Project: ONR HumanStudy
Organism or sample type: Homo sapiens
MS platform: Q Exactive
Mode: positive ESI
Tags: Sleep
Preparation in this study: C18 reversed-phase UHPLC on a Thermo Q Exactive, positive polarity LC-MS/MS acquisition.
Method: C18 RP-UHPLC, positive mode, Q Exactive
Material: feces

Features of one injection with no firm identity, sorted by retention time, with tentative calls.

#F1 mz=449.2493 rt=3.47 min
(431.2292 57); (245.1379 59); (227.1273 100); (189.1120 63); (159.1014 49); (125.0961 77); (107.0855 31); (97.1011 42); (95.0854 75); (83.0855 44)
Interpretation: Candidate ion formulas, none certain: C20H37N2O9+ (score 0.10, explains 87%). Small ions: 107.0855 C8H11+, 97.1011 C7H13+, 95.0854 C7H11+, 83.0855 C6H11+.

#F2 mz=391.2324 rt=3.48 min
(373.2222 73) C19H33O7+; (231.1223 43) C11H19O5+; (217.1431 37) C11H21O4+; (213.1120 38) C11H17O4+; (175.0965 88) C8H15O4+; (149.0232 95) C8H5O3+; (125.0961 62); (111.0804 55) C7H11O+; (97.1011 52) C7H13+; (83.0855 100) C6H11+
Interpretation: Ion formula probably C19H35O8+.

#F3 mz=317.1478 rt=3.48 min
(301.1533 100); (299.1384 15) C17H19N2O3+; (289.1536 11) C16H21N2O3+; (286.1259 17); (285.1223 65) C16H17N2O3+; (258.1307 12); (257.1277 55) C15H17N2O2+; (229.1329 20) C14H17N2O+; (225.0432 17); (194.1174 16) C11H16NO2+
Interpretation: C17H21N2O4+; most likely C17H20N2O4 as [M+H]+. No structure assigned. Confidence 0.91.

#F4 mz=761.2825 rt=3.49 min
(167.0703 57) C9H11O3+; (155.0722 43); (137.0597 55) C8H9O2+; (131.0857 32) C10H11+; (105.0698 33) C8H9+; (95.0490 49) C6H7O+; (91.0540 32) C7H7+; (83.0491 60) C5H7O+; (81.0335 100) C5H5O+; (79.0542 68) C6H7+
Interpretation: Ion formula probably C41H45O14+. This scan alone may not settle the call. Confidence 0.74.

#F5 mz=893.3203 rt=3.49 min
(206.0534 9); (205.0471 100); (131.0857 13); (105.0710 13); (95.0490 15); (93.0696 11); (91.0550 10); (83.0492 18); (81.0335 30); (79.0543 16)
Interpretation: Small ions: 131.0857 C10H11+, 93.0696 C7H9+, 91.0550 C7H7+, 79.0543 C6H7+.

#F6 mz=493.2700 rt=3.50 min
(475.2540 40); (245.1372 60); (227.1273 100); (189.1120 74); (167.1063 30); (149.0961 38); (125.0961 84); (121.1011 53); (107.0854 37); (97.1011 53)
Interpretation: Candidate ion formulas, none certain: C29H37N2O5+ (score 0.27, explains 87%). Small ions: 121.1011 C9H13+, 107.0854 C8H11+, 97.1011 C7H13+.

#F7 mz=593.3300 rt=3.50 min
(593.3309 47) C33H45N4O6+ (precursor); (470.2745 10); (468.2560 10) C31H34NO3+; (345.1771 38); (344.1718 100) C19H24N2O4+•; (343.1642 37) C19H23N2O4+; (180.1020 17) C10H14NO2+; (167.0702 28) C9H11O3+; (166.0884 12); (89.0603 11)
Interpretation: Ion formula probably C33H45N4O6+. Class: Tetrapyrroles and derivatives. Confidence 0.56.
Candidates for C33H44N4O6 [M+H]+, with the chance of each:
Urobilinogen, CCC1=C(C)C(Cc2[nH]c(Cc3[nH]c(CC4NC(=O)C(C)=C4CC)c(C)c3CCC(=O)O)c(CCC(=O)O)c2C)NC1=O: 0.47
something else: 0.53

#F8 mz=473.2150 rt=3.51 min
(310.1514 45); (189.1144 52); (185.0984 58); (149.0959 49) C10H13O+; (125.0961 87); (121.1009 55) C9H13+; (119.0854 53) C9H11+; (107.0854 55) C8H11+; (95.0490 100) C6H7O+; (83.0856 45) C6H11+
Interpretation: C26H33O8+; most likely C26H32O8 as [M+H]+. No structure assigned. Confidence 0.81.

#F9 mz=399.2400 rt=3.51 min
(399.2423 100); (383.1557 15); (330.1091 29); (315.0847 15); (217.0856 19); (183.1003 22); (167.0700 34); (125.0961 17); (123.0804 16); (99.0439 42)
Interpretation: No annotation.

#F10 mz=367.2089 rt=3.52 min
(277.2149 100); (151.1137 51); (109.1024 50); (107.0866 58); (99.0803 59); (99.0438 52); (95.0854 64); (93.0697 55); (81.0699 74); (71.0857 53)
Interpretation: Small ions: 107.0866 C8H11+, 95.0854 C7H11+, 93.0697 C7H9+, 81.0699 C6H9+, 71.0857 C5H11+.

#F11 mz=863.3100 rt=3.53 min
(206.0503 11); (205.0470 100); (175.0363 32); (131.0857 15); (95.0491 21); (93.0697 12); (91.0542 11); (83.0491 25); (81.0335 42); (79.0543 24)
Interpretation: Small ions: 131.0857 C10H11+, 93.0697 C7H9+, 91.0542 C7H7+, 79.0543 C6H7+.

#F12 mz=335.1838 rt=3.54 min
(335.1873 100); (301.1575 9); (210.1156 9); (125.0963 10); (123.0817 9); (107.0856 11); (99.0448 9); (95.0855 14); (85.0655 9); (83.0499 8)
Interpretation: Small ions: 107.0856 C8H11+, 99.0448 C5H7O2+, 95.0855 C7H11+, 85.0655 C5H9O+, 83.0499 C5H7O+.

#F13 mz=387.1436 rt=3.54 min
(387.1430 100) C21H23O7+ (precursor); (310.1141 8); (309.1105 24) C19H17O4+; (277.2153 10); (265.0850 20) C17H13O3+; (167.0702 11) C9H11O3+; (137.0598 18) C8H9O2+; (95.0854 10) C7H11+; (93.0697 9) C7H9+; (81.0699 10) C6H9+
Interpretation: Ion formula probably C21H23O7+. Confidence 0.76.

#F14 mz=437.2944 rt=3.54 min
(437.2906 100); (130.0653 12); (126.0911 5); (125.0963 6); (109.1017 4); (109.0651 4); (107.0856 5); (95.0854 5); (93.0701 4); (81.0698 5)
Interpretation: Small ions: 130.0653 C9H8N+, 109.1017 C8H13+, 107.0856 C8H11+, 95.0854 C7H11+, 93.0701 C7H9+, 81.0698 C6H9+.

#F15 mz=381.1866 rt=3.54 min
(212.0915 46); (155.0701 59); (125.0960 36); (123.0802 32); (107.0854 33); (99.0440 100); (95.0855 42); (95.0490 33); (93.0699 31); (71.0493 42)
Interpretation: Small ions: 107.0854 C8H11+, 95.0855 C7H11+, 93.0699 C7H9+.

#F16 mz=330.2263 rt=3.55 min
(295.1895 51) C17H27O4+; (277.1838 21); (209.1170 100); (141.0912 16) C8H13O2+; (125.0963 19); (109.1022 16) C8H13+; (107.0852 19) C8H11+; (97.0649 19) C6H9O+; (95.0853 25) C7H11+; (81.0698 21) C6H9+
Interpretation: C17H32NO5+; most likely C17H28O5 as [M+NH4]+. No structure assigned. Confidence 0.93.

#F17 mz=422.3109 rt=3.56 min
(351.2523 27) C21H35O4+; (269.1739 100); (229.1430 82) C12H21O4+; (177.1272 25) C12H17O+; (173.1172 28) C9H17O3+; (159.1167 26) C12H15+; (149.1325 28) C11H17+; (109.1011 25) C8H13+; (81.0699 25) C6H9+; (67.0545 24) C5H7+
Interpretation: Ion formula probably C21H44NO7+. Confidence 0.90.

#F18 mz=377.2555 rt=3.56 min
(360.2465 19); (359.2423 76) C19H35O6+; (217.1433 73) C11H21O4+; (143.1067 27) C8H15O2+; (125.0961 100); (107.0855 33) C8H11+; (97.1011 72) C7H13+; (83.0855 23) C6H11+; (79.0543 20) C6H7+; (55.0546 28) C4H7+
Interpretation: Ion formula probably C19H37O7+.

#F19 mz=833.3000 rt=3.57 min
(207.0654 17) C11H11O4+; (205.0471 33) C9H10NaO4+; (175.0364 100) C8H8NaO3+; (131.0856 17) C10H11+; (105.0698 14) C8H9+; (95.0489 16) C6H7O+; (83.0491 21) C5H7O+; (81.0699 16) C6H9+; (81.0336 41) C5H5O+; (79.0543 21) C6H7+
Interpretation: C42H50NaO16+; most likely C42H50O16 as [M+Na]+. No structure assigned. This ion alone may not settle the call. Confidence 0.78.

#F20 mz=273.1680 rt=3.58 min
(256.0960 73); (217.1464 31); (189.1121 53) C9H17O4+; (144.0446 28); (138.0550 59); (135.0803 26) C9H11O+; (125.0961 100); (107.0854 42) C8H11+; (97.1011 75) C7H13+; (67.0545 40) C5H7+
Interpretation: C14H25O5+; most likely C14H24O5 as [M+H]+. No structure assigned. Confidence 0.80.

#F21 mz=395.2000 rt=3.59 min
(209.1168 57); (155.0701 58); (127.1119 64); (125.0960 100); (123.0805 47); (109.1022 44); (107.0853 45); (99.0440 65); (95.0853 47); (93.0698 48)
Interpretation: Candidate ion formulas, none certain: C20H31N2O4S+ (score 0.23, explains 100%). Small ions: 109.1022 C8H13+, 107.0853 C8H11+, 95.0853 C7H11+, 93.0698 C7H9+.

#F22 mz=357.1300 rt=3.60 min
(203.0701 46) C12H11O3+; (167.0702 49) C9H11O3+; (153.0909 41) C9H13O2+; (137.0598 70) C8H9O2+; (125.0960 43); (123.0803 43) C8H11O+; (107.0855 50) C8H11+; (99.0441 55) C5H7O2+; (95.0854 100) C7H11+; (81.0699 48) C6H9+
Interpretation: Ion formula probably C20H21O6+. This scan alone may not settle the call. Confidence 0.56.

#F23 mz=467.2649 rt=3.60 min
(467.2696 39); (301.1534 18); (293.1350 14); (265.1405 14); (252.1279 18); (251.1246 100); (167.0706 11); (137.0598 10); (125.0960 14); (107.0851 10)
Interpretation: Small ions: 107.0851 C8H11+.

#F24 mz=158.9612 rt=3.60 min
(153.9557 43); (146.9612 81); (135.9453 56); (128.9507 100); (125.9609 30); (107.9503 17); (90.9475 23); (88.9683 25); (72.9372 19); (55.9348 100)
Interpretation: Likely inorganic or metal-containing ion. Confidence 0.80.

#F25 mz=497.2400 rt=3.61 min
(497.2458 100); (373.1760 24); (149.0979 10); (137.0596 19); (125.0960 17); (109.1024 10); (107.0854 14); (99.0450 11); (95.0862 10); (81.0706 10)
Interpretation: Small ions: 107.0854 C8H11+, 99.0450 C5H7O2+, 95.0862 C7H11+, 81.0706 C6H9+.

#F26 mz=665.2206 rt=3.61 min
(665.2194 49) C33H38NaO13+ (precursor); (441.1476 31); (440.1437 100); (425.1287 11); (401.1280 12); (180.1045 9); (95.0500 10) C6H7O+; (83.0498 12) C5H7O+; (81.0336 17) C5H5O+; (79.0550 12) C6H7+
Interpretation: Ion formula probably C33H38NaO13+. Confidence 0.59.

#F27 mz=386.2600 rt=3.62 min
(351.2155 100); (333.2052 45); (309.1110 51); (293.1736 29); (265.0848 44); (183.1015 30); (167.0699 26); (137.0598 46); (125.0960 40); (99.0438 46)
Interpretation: No annotation.

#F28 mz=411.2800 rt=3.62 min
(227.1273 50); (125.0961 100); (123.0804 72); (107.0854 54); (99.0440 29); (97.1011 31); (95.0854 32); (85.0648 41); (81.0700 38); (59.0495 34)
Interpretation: Small ions: 107.0854 C8H11+, 97.1011 C7H13+, 95.0854 C7H11+, 81.0700 C6H9+, 59.0495 C3H7O+.

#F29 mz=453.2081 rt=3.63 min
(453.2085 100) C21H34NaO9+ (precursor); (267.1192 7) C12H20NaO5+; (265.1038 14) C12H18NaO5+; (245.1379 5) C12H21O5+; (210.0817 9); (209.0783 73) C9H14NaO4+; (189.1122 7) C9H17O4+; (125.0960 8); (123.0804 3) C8H11O+; (97.1011 5) C7H13+
Interpretation: C21H34NaO9+; most likely C21H34O9 as [M+Na]+. No structure assigned. Confidence 0.89.

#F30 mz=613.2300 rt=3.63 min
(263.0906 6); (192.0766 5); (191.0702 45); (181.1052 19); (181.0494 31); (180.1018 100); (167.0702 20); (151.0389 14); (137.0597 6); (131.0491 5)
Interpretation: The ion is C32H37O12+. Some main peaks are unassigned, so the spectrum may be mixed.

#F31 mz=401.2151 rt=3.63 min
(401.2165 41) C20H33O8+ (precursor); (227.1274 28) C12H19O4+; (213.1120 28) C11H17O4+; (189.1121 48) C9H17O4+; (175.0964 53) C8H15O4+; (125.0961 70); (111.0804 51) C7H11O+; (97.1011 59) C7H13+; (83.0855 100) C6H11+; (55.0546 27) C4H7+
Interpretation: Ion formula probably C20H33O8+. Confidence 0.70.

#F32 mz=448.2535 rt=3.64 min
(413.2159 49) C21H33O8+; (245.1378 47) C12H21O5+; (243.1221 37) C12H19O5+; (227.1274 100) C12H19O4+; (189.1121 40) C9H17O4+; (187.0965 22) C9H15O4+; (125.0961 40); (123.0803 53) C8H11O+; (97.1011 20) C7H13+; (81.0699 16) C6H9+
Interpretation: Ion formula probably C21H38NO9+.

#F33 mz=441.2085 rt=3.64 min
(441.2083 100) C20H34NaO9+ (precursor); (267.1195 10) C12H20NaO5+; (253.1041 8) C11H18NaO5+; (211.0940 12) C9H16NaO4+; (197.0784 12) C8H14NaO4+; (189.1121 4) C9H17O4+; (175.0967 3) C8H15O4+; (125.0961 5); (83.0855 4) C6H11+; (59.0495 5) C3H7O+
Interpretation: Ion formula probably C20H34NaO9+.

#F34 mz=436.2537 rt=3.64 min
(401.2164 55) C20H33O8+; (245.1377 99) C12H21O5+; (231.1223 100) C11H19O5+; (227.1274 88) C12H19O4+; (213.1120 72) C11H17O4+; (189.1121 59) C9H17O4+; (175.0964 57) C8H15O4+; (125.0961 48); (97.1011 29) C7H13+; (83.0855 41) C6H11+
Interpretation: Ion formula probably C20H38NO9+.
